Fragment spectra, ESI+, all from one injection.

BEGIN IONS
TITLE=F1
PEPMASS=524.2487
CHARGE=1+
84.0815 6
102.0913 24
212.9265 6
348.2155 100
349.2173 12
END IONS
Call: Precursor loses C6H8O6 to 348.2155. Small ions: 102.0913 C5H12NO+. Formula: undetermined. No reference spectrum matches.

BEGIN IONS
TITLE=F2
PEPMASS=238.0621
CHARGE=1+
42.0331 12 C2H4N+
67.0201 12
107.0617 10
108.0450 10 C6H6NO+
131.8784 22
142.0643 79 C10H8N+
165.0094 100 C9H6ClO+
170.0577 24
171.0714 10
175.0172 26 C10H6ClN+•
178.0430 10
182.0781 11
191.0899 10
206.0343 33
END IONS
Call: Best ion formula, uncertain: C12H13ClNO2+. The call may need more than this one scan.

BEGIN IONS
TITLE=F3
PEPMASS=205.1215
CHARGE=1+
56.9655 4
79.0551 5
84.9592 4
91.0537 6 C7H7+
93.0332 7 C6H5O+
93.0681 5
100.1114 8
105.0680 7
121.0281 100 C7H5O2+
121.0622 8
145.0987 8
147.0433 4
149.0585 55 C9H9O2+
205.1226 11 C13H17O2+ precursor
END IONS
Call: C13H17O2+; most likely C13H16O2 as [M+H]+. No structure assigned.

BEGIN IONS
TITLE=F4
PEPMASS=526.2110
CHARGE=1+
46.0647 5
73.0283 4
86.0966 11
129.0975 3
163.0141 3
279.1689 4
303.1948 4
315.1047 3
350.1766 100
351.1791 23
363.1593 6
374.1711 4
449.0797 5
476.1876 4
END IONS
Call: Small ions: 86.0966 C5H12N+, 46.0647 C2H8N+. Formula: undetermined. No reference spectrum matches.

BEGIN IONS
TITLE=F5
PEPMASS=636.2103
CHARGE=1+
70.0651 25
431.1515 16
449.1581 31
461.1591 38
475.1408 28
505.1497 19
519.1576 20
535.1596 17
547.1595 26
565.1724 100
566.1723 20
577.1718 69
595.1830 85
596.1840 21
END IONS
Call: Small ions: 70.0651 C4H8N+. Formula: undetermined. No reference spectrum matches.

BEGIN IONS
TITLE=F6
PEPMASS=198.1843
43.0166 23
43.0551 43 C3H7+
44.0503 33 C2H6N+
55.0543 57 C4H7+
57.0330 36 C3H5O+
69.0698 100 C5H9+
72.0812 62 C4H10N+
79.0529 21
86.0603 69 C4H8NO+
107.0852 32 C8H11+
114.0883 24
122.1059 27
143.8556 29
145.0979 26
END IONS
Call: Best ion formula, uncertain: C12H24NO+.

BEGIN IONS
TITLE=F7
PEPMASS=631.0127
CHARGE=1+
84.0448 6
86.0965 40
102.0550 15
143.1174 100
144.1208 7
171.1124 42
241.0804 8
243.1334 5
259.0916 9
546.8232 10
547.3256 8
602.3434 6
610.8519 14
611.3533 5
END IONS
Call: Small ions: 171.1124 C8H15N2O2+, 143.1174 C7H15N2O+, 102.0550 C4H8NO2+, 86.0965 C5H12N+, 84.0448 C4H6NO+. Formula: undetermined. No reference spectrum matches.

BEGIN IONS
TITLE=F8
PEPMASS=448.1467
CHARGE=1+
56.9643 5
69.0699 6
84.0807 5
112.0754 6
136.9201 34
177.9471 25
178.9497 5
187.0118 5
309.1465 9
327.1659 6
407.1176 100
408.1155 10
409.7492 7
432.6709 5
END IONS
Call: Small ions: 112.0754 C6H10NO+, 69.0699 C5H9+. Formula: undetermined. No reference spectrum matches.

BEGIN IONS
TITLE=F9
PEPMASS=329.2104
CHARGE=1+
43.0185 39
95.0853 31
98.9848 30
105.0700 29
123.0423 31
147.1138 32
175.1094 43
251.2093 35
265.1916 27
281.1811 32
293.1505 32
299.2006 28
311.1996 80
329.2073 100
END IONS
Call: Precursor loses H2O to 311.1996, CH2O to 299.2006. Small ions: 105.0700 C8H9+, 95.0853 C7H11+. Formula: undetermined. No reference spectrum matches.

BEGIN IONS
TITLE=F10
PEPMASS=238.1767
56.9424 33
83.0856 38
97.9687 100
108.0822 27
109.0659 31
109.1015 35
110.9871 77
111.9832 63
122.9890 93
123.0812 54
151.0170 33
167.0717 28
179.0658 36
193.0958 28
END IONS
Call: Small ions: 83.0856 C6H11+. Formula: undetermined. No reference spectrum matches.

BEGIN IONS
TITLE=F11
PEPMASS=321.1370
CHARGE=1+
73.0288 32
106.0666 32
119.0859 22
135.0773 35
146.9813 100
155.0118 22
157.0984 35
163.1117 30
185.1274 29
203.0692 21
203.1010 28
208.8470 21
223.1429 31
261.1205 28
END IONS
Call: Small ions: 163.1117 C11H15O+, 119.0859 C9H11+, 73.0288 C3H5O2+. Formula: undetermined. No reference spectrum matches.

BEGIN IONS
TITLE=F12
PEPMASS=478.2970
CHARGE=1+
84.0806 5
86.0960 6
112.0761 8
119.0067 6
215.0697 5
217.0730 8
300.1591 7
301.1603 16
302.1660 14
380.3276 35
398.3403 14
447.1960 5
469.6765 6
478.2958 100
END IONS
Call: Precursor loses SO3 to 398.3403. Small ions: 112.0761 C6H10NO+, 86.0960 C5H12N+, 84.0806 C5H10N+. Formula: undetermined. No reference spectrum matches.

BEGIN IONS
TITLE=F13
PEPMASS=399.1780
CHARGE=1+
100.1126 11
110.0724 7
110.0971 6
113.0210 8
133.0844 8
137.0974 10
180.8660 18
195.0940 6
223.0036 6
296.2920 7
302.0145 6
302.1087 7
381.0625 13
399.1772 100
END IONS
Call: Formula: undetermined. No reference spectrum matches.

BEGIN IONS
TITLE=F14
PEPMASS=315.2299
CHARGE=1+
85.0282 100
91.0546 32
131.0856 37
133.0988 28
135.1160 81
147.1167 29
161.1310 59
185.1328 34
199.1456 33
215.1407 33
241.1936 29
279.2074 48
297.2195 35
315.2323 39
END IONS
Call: Precursor loses H2O to 297.2195. Small ions: 147.1167 C11H15+, 135.1160 C10H15+, 91.0546 C7H7+, 85.0282 C4H5O2+. Formula: undetermined. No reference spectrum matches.

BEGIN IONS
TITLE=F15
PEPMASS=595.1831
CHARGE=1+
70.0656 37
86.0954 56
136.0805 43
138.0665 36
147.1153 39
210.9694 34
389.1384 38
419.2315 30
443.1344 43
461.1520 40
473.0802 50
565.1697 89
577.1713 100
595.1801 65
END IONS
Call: Precursor loses H2O to 577.1713. Small ions: 70.0656 C4H8N+. Formula: undetermined. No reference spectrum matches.

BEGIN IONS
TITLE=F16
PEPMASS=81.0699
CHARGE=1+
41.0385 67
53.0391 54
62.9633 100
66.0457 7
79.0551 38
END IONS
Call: Possibly a dimer of the ion at 41.0385. Precursor loses C2H4 to 53.0391. Small ions: 53.0391 C4H5+, 41.0385 C3H5+. Formula: undetermined. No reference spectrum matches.

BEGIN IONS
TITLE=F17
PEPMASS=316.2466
60.0812 8 C3H10N+
79.0540 5 C6H7+
81.0699 15 C6H9+
85.0286 100 C4H5O2+
86.0319 6
137.1326 11 C10H17+
257.1722 6
270.1285 25
281.1099 6
283.1027 7
288.1419 11
298.1277 32
299.1341 5
316.2450 18 C17H34NO4+ precursor
END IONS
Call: Best ion formula, uncertain: C17H34NO4+.

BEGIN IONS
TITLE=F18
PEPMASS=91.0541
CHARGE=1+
41.0390 12 C3H5+
45.9793 12
62.9828 33
65.0392 100 C5H5+
72.9366 6
73.9272 10
82.9378 4
91.0537 53 C7H7+ precursor
END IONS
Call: Best ion formula, uncertain: C7H7+. May be an in-source fragment.

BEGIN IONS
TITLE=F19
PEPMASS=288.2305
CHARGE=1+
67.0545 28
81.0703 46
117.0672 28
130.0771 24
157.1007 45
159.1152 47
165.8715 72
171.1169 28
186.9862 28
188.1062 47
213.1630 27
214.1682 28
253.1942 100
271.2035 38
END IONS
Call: Precursor loses NH3 to 271.2035, H2O + NH3 to 253.1942. Small ions: 171.1169 C13H15+, 157.1007 C12H13+, 81.0703 C6H9+, 67.0545 C5H7+. Formula: undetermined. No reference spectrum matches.

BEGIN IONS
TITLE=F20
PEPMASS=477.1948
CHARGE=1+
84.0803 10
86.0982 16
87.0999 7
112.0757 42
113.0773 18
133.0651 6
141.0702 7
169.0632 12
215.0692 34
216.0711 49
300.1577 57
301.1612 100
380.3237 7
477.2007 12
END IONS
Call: Small ions: 141.0702 C11H9+, 112.0757 C6H10NO+, 84.0803 C5H10N+. Formula: undetermined. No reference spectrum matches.

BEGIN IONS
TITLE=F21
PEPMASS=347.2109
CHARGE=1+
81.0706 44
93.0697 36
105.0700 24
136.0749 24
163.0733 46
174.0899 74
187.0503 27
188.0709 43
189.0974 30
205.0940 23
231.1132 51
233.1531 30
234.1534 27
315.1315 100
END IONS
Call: Small ions: 105.0700 C8H9+, 93.0697 C7H9+. Formula: undetermined. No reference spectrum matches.

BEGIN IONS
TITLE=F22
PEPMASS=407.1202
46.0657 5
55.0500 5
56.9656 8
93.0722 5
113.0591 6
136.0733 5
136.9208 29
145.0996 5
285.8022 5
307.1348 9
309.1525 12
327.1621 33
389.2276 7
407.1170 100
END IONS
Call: Small ions: 113.0591 C6H9O2+. Formula: undetermined. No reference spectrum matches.

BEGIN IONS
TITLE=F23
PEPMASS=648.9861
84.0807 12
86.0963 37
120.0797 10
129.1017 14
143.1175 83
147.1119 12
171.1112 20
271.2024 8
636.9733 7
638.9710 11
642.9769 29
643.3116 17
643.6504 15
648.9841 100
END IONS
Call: Small ions: 147.1119 C6H15N2O2+, 143.1175 C7H15N2O+, 129.1017 C6H13N2O+, 86.0963 C5H12N+, 84.0807 C5H10N+. Formula: undetermined. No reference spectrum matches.

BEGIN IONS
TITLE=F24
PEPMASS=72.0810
41.0393 5 C3H5+
42.0338 40 C2H4N+
44.0499 100 C2H6N+
55.0534 10 C4H7+
55.3915 11
55.9351 13
55.9571 16
56.0508 18
57.0582 45
72.0809 42 C4H10N+ precursor
END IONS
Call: Best ion formula, uncertain: C4H10N+. The call may need more than this one scan.

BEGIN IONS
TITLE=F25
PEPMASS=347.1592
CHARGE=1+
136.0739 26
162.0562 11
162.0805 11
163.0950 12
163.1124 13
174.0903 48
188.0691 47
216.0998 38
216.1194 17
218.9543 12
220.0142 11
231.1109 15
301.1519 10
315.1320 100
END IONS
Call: Best ion formula, uncertain: C18H23N2O5+.

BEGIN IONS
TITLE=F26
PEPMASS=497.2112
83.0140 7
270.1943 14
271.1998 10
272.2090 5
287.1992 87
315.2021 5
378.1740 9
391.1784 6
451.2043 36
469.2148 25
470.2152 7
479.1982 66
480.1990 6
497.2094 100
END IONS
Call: Precursor loses CO to 469.2148, CH2O2 to 451.2043. Formula: undetermined. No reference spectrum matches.

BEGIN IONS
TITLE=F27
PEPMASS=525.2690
73.0265 8
86.0968 8
141.0179 18 C6H5O4+
161.0947 9
179.1023 10
253.1949 15 C19H25+
271.2016 25
301.2142 9
313.2172 20
331.2258 100 C21H31O3+
349.2372 22 C21H33O4+
458.2018 8
489.2450 10
507.2526 18
END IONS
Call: C27H41O10+; most likely C27H40O10 as [M+H]+. No structure assigned.
Structure candidates, most likely first: CC12CC(=O)C3C(CCC4CC(OC5OC(C(=O)O)C(O)C(O)C5O)CCC43C)C1CCC2C(=O)CO as [M+H]+: 0.14; Cortolone-3-glucuronide, CC12CC(OC3OC(C(=O)O)C(O)C(O)C3O)CCC1CCC1C2C(=O)CC2(C)C1CCC2(O)C(O)CO as [M+H-H2O]+: 0.06; none of these: 0.80

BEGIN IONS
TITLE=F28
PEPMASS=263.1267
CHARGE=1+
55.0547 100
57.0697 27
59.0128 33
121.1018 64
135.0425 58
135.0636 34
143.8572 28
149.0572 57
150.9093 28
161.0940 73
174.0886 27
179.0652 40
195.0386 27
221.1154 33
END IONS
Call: Precursor loses C2H2O to 221.1154. Small ions: 59.0128 C2H3O2+, 57.0697 C4H9+, 55.0547 C4H7+. Formula: undetermined. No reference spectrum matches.

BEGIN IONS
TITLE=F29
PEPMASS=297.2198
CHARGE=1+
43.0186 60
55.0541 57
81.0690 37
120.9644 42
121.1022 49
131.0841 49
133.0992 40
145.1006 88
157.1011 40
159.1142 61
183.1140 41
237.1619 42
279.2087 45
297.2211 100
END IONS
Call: Precursor loses H2O to 279.2087. Small ions: 157.1011 C12H13+, 145.1006 C11H13+, 81.0690 C6H9+, 55.0541 C4H7+. Formula: undetermined. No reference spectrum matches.

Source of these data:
Source: Homo sapiens
MS platform: 6545 Q-TOF LC/MS
Study: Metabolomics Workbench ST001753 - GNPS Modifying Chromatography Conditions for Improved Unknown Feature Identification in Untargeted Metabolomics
Tags: GNPS
MassIVE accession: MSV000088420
